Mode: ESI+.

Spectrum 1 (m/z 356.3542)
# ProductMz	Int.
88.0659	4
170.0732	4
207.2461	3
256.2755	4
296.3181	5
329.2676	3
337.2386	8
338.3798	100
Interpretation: Best ion formula, uncertain: C22H46NO2+. Some main peaks are unassigned, so the spectrum may be mixed. tR 19.4 min.

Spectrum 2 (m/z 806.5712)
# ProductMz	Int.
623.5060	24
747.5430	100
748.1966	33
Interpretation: Best ion formula, uncertain: C44H82NNaO8P+. Some main peaks are unassigned, so the spectrum may be mixed. tR 19.5 min.

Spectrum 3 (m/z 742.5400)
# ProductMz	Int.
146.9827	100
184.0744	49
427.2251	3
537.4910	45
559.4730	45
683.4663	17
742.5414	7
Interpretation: Likely the lipid PC 31:0 (C39H78NO8P, [M+Na]+). tR 19.5 min.
Fragment ions: m/z 146.9827 C2H5NaO4P+ | m/z 537.4910 C34H65O4+ | m/z 559.4730 C34H64NaO4+ (loss of C5H14NO4P) | m/z 683.4663 C36H69NaO8P+ (loss of C3H9N) | m/z 742.5414 C39H78NNaO8P+ precursor

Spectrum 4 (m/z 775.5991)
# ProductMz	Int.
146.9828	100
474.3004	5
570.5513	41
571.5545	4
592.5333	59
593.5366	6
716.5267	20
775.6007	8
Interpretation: Best ion formula, uncertain: C42H84N2O8P+. This scan alone may not settle the call. tR 19.6 min.
Fragment ions: m/z 474.3004 C24H45NO6P+ | m/z 592.5333 C37H70NO4+ (loss of C5H14NO4P) | m/z 716.5267 C39H75NO8P+ (loss of C3H9N) | m/z 775.6007 C42H84N2O8P+ precursor

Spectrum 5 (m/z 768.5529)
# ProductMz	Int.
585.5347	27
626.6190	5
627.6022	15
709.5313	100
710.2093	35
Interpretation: Best ion formula, uncertain: C41H80NNaO8P+. This scan alone may not settle the call. tR 19.6 min.

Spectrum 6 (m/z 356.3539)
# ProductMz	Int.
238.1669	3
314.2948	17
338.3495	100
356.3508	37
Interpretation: Best ion formula, uncertain: C22H46NO2+. Some main peaks are unassigned, so the spectrum may be mixed. tR 19.7 min.

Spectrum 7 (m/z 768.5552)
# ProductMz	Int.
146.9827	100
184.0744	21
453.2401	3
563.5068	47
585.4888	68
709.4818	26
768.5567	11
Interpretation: C41H80NNaO8P+; most likely C41H80NO8P as [M+Na]+. No structure assigned. Likely class: Glycerophospholipids. tR 19.8 min.
Fragment ions: m/z 146.9827 C2H5NaO4P+ | m/z 563.5068 C36H67O4+ | m/z 585.4888 C36H66NaO4+ (loss of C5H14NO4P) | m/z 709.4818 C38H71NaO8P+ (loss of C3H9N) | m/z 768.5567 C41H80NNaO8P+ precursor

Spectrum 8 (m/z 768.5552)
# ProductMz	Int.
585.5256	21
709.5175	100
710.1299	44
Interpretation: Tentatively the lipid PC 33:1 (C41H80NO8P, [M+Na]+). tR 19.8 min.
Fragment ions: m/z 709.5175 C39H75NaO7P+ (loss of C2H5NO)

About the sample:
Organism or sample type: Homo sapiens
Mass spectrometer: LTQ Orbitrap Velos
Treatment: viral protein orf10 plasmid
Time: 48 h
Material: cells
Strain: HEK293T
Title: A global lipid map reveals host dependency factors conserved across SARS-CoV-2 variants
